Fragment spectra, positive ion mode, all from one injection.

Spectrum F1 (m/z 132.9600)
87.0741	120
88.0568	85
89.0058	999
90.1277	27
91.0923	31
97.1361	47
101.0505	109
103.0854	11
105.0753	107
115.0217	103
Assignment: Likely inorganic or metal-containing ion. This scan alone may not settle the call. (p = 0.78). Elutes at 1.2 min.

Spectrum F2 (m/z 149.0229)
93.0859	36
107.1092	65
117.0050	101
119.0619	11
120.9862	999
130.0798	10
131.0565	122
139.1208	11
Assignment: Tentative composition C8H5O3+. This scan alone may not settle the call. Much of the strong signal is not assigned to this ion. Elutes at 1.2 min.

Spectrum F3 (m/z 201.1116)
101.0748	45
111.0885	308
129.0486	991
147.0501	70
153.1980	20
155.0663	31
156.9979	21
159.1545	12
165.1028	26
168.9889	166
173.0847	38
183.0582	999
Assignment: Tentative composition C10H17O4+. This scan alone may not settle the call. Much of the strong signal is not assigned to this ion. Elutes at 1.2 min.

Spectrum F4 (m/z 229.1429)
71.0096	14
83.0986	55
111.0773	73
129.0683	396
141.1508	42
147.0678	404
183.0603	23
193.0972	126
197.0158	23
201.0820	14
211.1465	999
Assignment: Tentative composition C12H21O4+. This scan alone may not settle the call. Much of the strong signal is not assigned to this ion. Elutes at 1.2 min.

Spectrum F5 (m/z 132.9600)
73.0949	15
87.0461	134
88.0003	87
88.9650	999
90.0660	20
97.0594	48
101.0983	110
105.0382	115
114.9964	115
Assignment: Likely inorganic or metal-containing ion. This scan alone may not settle the call. (p = 0.78). Elutes at 1.2 min.

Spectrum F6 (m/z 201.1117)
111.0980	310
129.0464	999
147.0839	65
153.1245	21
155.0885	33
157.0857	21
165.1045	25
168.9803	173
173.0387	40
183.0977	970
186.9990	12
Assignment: Tentative composition C10H17O4+. This scan alone may not settle the call. Much of the strong signal is not assigned to this ion. Elutes at 1.3 min.

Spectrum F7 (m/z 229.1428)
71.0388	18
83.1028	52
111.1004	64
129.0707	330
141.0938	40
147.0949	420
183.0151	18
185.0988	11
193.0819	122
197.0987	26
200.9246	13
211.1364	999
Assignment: Tentative composition C12H21O4+. This scan alone may not settle the call. Much of the strong signal is not assigned to this ion. Elutes at 1.3 min.

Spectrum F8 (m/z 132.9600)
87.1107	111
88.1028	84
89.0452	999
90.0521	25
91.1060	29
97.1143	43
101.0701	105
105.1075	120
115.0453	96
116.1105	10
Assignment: Likely inorganic or metal-containing ion. This scan alone may not settle the call. (p = 0.78). Elutes at 1.3 min.

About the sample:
Sample origin: Homo sapiens
Acquired on: LTQ Orbitrap Velos (Thermo Scientific)
Material: maternal plasma
Data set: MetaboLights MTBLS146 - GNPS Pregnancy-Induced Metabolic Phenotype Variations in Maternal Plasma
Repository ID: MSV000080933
